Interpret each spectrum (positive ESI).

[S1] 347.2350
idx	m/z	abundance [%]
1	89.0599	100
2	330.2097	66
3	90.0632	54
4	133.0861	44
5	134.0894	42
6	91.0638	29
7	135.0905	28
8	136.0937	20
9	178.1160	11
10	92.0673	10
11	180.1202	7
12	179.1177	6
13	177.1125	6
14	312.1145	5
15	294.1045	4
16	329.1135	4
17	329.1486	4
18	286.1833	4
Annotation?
Losses from the precursor: NH3 to 330.2097. Small ions: 133.0861 C6H13O3+, 89.0599 C4H9O2+. tR 3.2 min.

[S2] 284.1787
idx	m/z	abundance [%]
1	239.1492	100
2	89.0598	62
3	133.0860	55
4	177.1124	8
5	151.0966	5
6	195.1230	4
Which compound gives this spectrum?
[M+H]+ of C12H26O7; best candidate, uncertain: Hexaethylene glycol, OCCOCCOCCOCCOCCOCCO. The selected precursor is its M+1 isotope peak. Confidence 0.57. tR 2.2 min.

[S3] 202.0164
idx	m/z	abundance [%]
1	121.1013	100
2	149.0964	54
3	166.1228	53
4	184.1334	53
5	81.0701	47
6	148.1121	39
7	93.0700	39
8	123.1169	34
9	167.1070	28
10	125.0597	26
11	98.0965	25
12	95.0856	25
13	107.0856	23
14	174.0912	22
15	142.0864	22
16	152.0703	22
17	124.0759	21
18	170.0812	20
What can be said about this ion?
Unassigned. tR 2.8 min.

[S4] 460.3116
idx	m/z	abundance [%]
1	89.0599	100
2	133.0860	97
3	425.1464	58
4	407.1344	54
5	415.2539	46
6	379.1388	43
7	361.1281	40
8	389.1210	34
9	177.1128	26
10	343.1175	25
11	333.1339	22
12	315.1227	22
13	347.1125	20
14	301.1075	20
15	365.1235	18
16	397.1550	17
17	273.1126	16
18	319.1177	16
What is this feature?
Tentative composition C20H46NO10+. A better scan would help confirm this. Much of the strong signal is not assigned to this ion. tR 3.7 min.

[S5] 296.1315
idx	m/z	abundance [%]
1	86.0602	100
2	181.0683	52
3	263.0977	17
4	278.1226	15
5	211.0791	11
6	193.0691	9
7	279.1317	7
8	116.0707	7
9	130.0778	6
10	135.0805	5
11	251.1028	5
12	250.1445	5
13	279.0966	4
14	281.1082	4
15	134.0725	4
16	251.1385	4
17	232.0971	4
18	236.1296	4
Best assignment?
C15H22NO3S+; most likely C15H21NO3S as [M+H]+. No structure assigned. Confidence 0.81. tR 1.3 min.
Annotated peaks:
  263.0977 = C14H17NO2S+•
  250.1445 = C14H20NO3+ (CH2S lost)
  211.0791 = C11H15O2S+ (C4H7NO lost)
  193.0691 = C11H13OS+
  181.0683 = C10H13OS+
  135.0805 = C9H11O+
  116.0707 = C5H10NO2+
  86.0602 = C4H8NO+

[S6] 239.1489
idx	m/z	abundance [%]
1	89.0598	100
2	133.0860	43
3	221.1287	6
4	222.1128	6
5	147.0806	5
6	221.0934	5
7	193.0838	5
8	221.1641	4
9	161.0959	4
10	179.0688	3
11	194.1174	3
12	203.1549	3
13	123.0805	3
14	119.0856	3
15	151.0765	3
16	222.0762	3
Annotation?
[M+H]+ of C10H22O6; a weak lead is pentaethylene glycol, OCCOCCOCCOCCOCCO or something close to it. Confidence 0.57. tR 2.8 min.
Annotated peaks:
  133.0860 = C6H13O3+
  89.0598 = C4H9O2+
Candidates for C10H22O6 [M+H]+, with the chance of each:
  pentaethylene glycol, OCCOCCOCCOCCOCCO 43%
  something else 57%

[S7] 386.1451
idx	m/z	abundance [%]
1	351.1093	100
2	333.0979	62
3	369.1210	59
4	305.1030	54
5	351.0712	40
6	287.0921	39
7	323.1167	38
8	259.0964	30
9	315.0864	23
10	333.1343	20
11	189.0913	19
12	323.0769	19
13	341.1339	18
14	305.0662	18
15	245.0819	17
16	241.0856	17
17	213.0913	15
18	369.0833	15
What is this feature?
C17H24NO9+; most likely C17H20O9 as [M+NH4]+. No structure assigned. Confidence 0.95. tR 0.8 min.
Annotated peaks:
  333.0979 = C17H17O7+ (2 H2O + NH3 lost)
  323.0769 = C15H15O8+ (C2H9NO lost)
  315.0864 = C17H15O6+ (H9NO3 lost)
  305.1030 = C16H17O6+ (CH7NO3 lost)
  305.0662 = C15H13O7+ (C2H11NO2 lost)
  287.0921 = C16H15O5+ (CH9NO4 lost)
  259.0964 = C15H15O4+
  245.0819 = C14H13O4+
  241.0856 = C15H13O3+
  213.0913 = C14H13O2+
  189.0913 = C12H13O2+

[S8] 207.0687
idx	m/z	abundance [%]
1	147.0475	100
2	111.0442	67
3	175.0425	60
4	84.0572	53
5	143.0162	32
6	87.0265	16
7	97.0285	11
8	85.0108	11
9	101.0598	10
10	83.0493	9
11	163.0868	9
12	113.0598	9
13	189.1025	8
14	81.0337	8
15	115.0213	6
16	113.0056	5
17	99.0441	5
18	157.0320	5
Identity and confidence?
C8H15O4S+; most likely C8H14O4S as [M+H]+. No structure assigned. Confidence 0.89. tR 2.2 min.
Annotated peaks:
  175.0425 = C7H11O3S+ (CH4O lost)
  157.0320 = C7H9O2S+ (CH6O2 lost)
  147.0475 = C6H11O2S+ (C2H4O2 lost)
  143.0162 = C6H7O2S+ (C2H8O2 lost)
  115.0213 = C5H7OS+ (C3H8O3 lost)
  113.0598 = C6H9O2+ (C2H6O2S lost)
  113.0056 = C5H5OS+ (C3H10O3 lost)
  111.0442 = C6H7O2+ (C2H8O2S lost)
  101.0598 = C5H9O2+
  99.0441 = C5H7O2+
  97.0285 = C5H5O2+
  87.0265 = C4H7S+
  85.0108 = C4H5S+
  83.0493 = C5H7O+
  81.0337 = C5H5O+

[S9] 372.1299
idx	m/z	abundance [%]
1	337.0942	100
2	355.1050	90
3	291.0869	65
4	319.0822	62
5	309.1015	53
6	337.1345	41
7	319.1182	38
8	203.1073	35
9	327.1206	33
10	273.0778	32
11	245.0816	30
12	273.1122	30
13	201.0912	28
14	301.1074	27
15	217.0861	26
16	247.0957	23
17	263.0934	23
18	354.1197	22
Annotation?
Composition C16H22NO9+; not identified further. tR 0.8 min.

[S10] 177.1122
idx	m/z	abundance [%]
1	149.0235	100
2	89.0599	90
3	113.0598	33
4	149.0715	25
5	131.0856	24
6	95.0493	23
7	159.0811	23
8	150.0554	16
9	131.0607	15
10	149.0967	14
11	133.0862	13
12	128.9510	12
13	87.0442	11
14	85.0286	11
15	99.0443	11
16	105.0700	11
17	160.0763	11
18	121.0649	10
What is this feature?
Composition C8H17O4+; not identified further. tR 2.4 min.

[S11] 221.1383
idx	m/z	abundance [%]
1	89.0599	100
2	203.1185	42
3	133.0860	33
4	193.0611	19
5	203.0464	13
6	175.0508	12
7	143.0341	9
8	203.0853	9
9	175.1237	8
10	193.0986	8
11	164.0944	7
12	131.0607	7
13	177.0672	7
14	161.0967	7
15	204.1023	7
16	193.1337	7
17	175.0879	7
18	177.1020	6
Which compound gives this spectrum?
Small ions: 133.0860 C6H13O3+, 131.0607 C8H7N2+, 89.0599 C4H9O2+. tR 2.4 min.

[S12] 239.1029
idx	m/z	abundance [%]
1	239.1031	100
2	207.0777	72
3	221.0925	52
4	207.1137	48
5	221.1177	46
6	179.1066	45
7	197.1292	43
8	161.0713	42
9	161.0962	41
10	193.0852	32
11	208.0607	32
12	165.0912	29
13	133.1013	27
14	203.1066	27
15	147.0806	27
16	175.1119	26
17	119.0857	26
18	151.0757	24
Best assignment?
C11H15N2O4+; most likely C11H14N2O4 as [M+H]+. No structure assigned. Confidence 0.84. tR 4.2 min.
Annotated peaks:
  239.1031 = precursor
  221.0925 = C11H13N2O3+ (H2O lost)
  208.0607 = C10H10NO4+ (CH5N lost)
  165.0912 = C10H13O2+ (CH2N2O2 lost)
  161.0713 = C9H9N2O+ (C2H6O3 lost)
  151.0757 = C9H11O2+ (C2H4N2O2 lost)
  147.0806 = C10H11O+ (CH4N2O3 lost)
  133.1013 = C10H13+
  119.0857 = C9H11+

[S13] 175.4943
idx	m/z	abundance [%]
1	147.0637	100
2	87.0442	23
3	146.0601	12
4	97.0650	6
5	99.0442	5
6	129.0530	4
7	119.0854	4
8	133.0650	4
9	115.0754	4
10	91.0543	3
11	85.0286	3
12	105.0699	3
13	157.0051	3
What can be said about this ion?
Reads as siloxane background ion. Confidence 0.95. tR 2.8 min.

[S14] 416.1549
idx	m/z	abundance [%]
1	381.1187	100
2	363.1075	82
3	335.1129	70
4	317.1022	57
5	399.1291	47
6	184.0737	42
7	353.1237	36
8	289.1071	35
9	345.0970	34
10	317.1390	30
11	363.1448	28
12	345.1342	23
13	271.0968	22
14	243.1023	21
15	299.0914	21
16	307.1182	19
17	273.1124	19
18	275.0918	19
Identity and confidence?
Losses from the precursor: NH3 to 399.1291, H2O + NH3 to 381.1187. Ranked ion formulas (unconfirmed): C18H26NO10+ (79% of fragment height). Under C18H26NO10+: peaks explained: 399.1291 C18H23O10+, 381.1187 C18H21O9+, 363.1075 C18H19O8+, 353.1237 C17H21O8+, 345.0970 C18H17O7+, 335.1129 C17H19O7+, 317.1022 C17H17O6+, 307.1182 C16H19O6+, 299.0914 C17H15O5+, 289.1071 C16H17O5+, 275.0918 C15H15O5+, 273.1124 C16H17O4+, 271.0968 C16H15O4+, 243.1023 C15H15O3+. tR 2.8 min.

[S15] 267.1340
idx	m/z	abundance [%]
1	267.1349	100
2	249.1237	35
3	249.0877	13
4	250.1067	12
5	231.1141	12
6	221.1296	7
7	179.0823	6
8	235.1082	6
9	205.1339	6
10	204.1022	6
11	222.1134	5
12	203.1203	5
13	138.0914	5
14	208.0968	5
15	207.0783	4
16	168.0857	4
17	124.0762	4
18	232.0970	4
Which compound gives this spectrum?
C13H19N2O4+; most likely C13H18N2O4 as [M+H]+. No structure assigned. Confidence 0.74. tR 2.3 min.
Annotated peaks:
  267.1349 = precursor
  250.1067 = C13H16NO4+ (NH3 lost)
  249.1237 = C13H17N2O3+ (H2O lost)
  235.1082 = C12H15N2O3+ (CH4O lost)
  232.0970 = C13H14NO3+ (H2O + NH3 lost)
  222.1134 = C12H16NO3+ (CH3NO lost)
  221.1296 = C12H17N2O2+ (CH2O2 lost)
  208.0968 = C11H14NO3+ (C2H5NO lost)
  205.1339 = C12H17N2O+ (CH2O3 lost)
  204.1022 = C12H14NO2+ (CH5NO2 lost)
  179.0823 = C9H11N2O2+ (C4H8O2 lost)
  138.0914 = C8H12NO+
  124.0762 = C7H10NO+

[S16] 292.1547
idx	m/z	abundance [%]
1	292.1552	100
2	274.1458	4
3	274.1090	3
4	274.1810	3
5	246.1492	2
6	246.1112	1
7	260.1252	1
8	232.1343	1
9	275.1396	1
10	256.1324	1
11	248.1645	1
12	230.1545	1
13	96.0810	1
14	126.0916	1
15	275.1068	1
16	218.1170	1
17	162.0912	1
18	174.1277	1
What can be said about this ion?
Composition C16H22NO4+; not identified further. tR 0.7 min.

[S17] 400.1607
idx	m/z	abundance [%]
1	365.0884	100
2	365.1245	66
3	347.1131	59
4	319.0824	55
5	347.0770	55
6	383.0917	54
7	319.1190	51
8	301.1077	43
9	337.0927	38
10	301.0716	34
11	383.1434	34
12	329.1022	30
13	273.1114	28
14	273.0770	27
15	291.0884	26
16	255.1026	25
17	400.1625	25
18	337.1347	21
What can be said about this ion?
C18H26NO9+; most likely C18H22O9 as [M+NH4]+. No structure assigned. Confidence 0.94. tR 0.8 min.
Annotated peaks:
  400.1625 = precursor
  365.1245 = C18H21O8+ (H2O + NH3 lost)
  347.1131 = C18H19O7+ (2 H2O + NH3 lost)
  337.0927 = C16H17O8+ (C2H9NO lost)
  329.1022 = C18H17O6+ (H9NO3 lost)
  319.0824 = C16H15O7+ (C2H11NO2 lost)
  301.1077 = C17H17O5+ (CH9NO4 lost)
  301.0716 = C16H13O6+ (C2H13NO3 lost)
  273.0770 = C15H13O5+
  255.1026 = C16H15O3+

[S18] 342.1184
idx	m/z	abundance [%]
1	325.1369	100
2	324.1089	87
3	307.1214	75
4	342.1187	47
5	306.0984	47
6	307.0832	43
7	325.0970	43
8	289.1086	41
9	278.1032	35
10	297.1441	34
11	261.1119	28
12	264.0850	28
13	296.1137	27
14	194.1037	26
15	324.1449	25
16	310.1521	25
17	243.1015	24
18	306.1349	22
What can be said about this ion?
C15H20NO8+; most likely C15H19NO8 as [M+H]+. No structure assigned. Confidence 0.86. tR 2.4 min.
Annotated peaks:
  342.1187 = precursor
  324.1089 = C15H18NO7+ (H2O lost)
  306.0984 = C15H16NO6+ (2 H2O lost)
  296.1137 = C14H18NO6+ (CH2O2 lost)
  278.1032 = C14H16NO5+ (CH2O2 + H2O lost)

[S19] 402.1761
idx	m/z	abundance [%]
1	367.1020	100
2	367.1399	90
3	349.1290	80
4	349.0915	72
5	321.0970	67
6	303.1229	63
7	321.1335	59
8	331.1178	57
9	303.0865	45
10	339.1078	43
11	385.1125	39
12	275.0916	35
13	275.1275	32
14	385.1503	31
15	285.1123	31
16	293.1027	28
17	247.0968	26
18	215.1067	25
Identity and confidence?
C18H28NO9+; most likely C18H24O9 as [M+NH4]+. No structure assigned. Confidence 0.98. tR 3.1 min.
Annotated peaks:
  385.1503 = C18H25O9+ (NH3 lost)
  367.1399 = C18H23O8+ (H2O + NH3 lost)
  349.1290 = C18H21O7+ (2 H2O + NH3 lost)
  339.1078 = C16H19O8+ (C2H9NO lost)
  331.1178 = C18H19O6+ (H9NO3 lost)
  321.1335 = C17H21O6+ (CH7NO3 lost)
  321.0970 = C16H17O7+ (C2H11NO2 lost)
  303.1229 = C17H19O5+ (CH9NO4 lost)
  303.0865 = C16H15O6+ (C2H13NO3 lost)
  293.1027 = C15H17O6+
  285.1123 = C17H17O4+
  275.1275 = C16H19O4+
  275.0916 = C15H15O5+
  215.1067 = C14H15O2+

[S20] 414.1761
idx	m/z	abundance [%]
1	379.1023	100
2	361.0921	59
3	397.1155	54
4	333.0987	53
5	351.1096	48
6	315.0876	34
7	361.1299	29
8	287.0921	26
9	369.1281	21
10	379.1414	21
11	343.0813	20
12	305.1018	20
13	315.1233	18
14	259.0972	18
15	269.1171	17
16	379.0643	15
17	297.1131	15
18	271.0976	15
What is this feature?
C19H28NO9+; most likely C19H24O9 as [M+NH4]+. No structure assigned. tR 0.8 min.

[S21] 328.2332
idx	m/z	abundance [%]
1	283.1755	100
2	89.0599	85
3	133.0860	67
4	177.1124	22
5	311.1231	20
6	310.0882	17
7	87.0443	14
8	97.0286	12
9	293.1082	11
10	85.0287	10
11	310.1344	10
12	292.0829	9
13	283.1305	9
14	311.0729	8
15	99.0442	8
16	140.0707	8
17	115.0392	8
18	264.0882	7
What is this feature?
[M+NH4]+ of C14H30O7; best candidate, uncertain: CCOCCOCCOCCOCCOCCOCCO. A better scan would help confirm this. Confidence 0.57. tR 1.1 min.
Annotated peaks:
  283.1755 = C12H27O7+ (C2H7N lost)
  177.1124 = C8H17O4+
  133.0860 = C6H13O3+
  115.0392 = C5H7O3+
  99.0442 = C5H7O2+
  97.0286 = C5H5O2+
  89.0599 = C4H9O2+
  87.0443 = C4H7O2+
  85.0287 = C4H5O2+
Candidates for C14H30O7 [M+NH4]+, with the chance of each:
  CCOCCOCCOCCOCCOCCOCCO 57%
  something else 43%

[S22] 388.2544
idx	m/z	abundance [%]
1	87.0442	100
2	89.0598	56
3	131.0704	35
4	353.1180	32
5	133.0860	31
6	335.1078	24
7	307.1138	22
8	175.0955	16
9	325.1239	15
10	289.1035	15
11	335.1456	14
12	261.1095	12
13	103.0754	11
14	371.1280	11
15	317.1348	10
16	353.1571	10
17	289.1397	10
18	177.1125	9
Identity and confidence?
[M+NH4]+ of C16H34O9; best candidate, uncertain: Octaethylene glycol, OCCOCCOCCOCCOCCOCCOCCOCCO. A better scan would help confirm this. Confidence 0.52. tR 4.1 min.
Annotated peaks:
  177.1125 = C8H17O4+
  133.0860 = C6H13O3+
  131.0704 = C6H11O3+
  103.0754 = C5H11O2+
  89.0598 = C4H9O2+
  87.0442 = C4H7O2+
Candidates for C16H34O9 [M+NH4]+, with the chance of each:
  Octaethylene glycol, OCCOCCOCCOCCOCCOCCOCCOCCO 52%
  something else 48%

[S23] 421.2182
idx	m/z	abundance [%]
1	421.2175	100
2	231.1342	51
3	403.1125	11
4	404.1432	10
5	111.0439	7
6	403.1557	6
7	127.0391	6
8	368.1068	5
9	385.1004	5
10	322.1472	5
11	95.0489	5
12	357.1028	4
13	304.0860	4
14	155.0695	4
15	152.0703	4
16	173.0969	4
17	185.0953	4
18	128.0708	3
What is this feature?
Small ions: 128.0708 C6H10NO2+, 127.0391 C6H7O3+, 111.0439 C6H7O2+, 95.0489 C6H7O+. tR 1.1 min.

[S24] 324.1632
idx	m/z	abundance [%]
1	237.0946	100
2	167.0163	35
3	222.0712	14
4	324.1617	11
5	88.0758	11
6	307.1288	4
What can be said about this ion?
Tentative composition C17H26NO3S+. Confidence 0.64. tR 2.7 min.
Annotated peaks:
  324.1617 = precursor
  237.0946 = C13H17O2S+ (C4H9NO lost)
  222.0712 = C12H14O2S+•
  167.0163 = C8H7O2S+
  88.0758 = C4H10NO+
Candidates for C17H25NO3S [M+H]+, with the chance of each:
  CS(=O)c1ccc(C(=O)CCC(C)(C)N2CCOCC2)cc1 (in silico) 14%
  something else 86%

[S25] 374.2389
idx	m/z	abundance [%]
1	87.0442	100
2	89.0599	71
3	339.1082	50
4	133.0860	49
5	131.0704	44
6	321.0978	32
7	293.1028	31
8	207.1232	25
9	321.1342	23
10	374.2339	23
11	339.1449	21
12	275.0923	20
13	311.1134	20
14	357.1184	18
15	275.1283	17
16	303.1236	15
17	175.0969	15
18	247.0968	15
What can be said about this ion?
C15H36NO9+; most likely C15H32O9 as [M+NH4]+. No structure assigned. Likely class: Organooxygen compounds. A better scan would help confirm this. Confidence 0.87. tR 3.2 min.
Annotated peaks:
  175.0969 = C8H15O4+
  133.0860 = C6H13O3+
  131.0704 = C6H11O3+
  89.0599 = C4H9O2+
  87.0442 = C4H7O2+
Candidates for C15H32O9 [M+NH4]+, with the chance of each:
  OCCOCCOCCOCCOCCOCCOCC(O)CO 13%
  something else 87%

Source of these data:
Source given for the study: Ocean Environmental Samples
Mass spectrometer: Q Exactive
Method: Q Exactive
Dataset: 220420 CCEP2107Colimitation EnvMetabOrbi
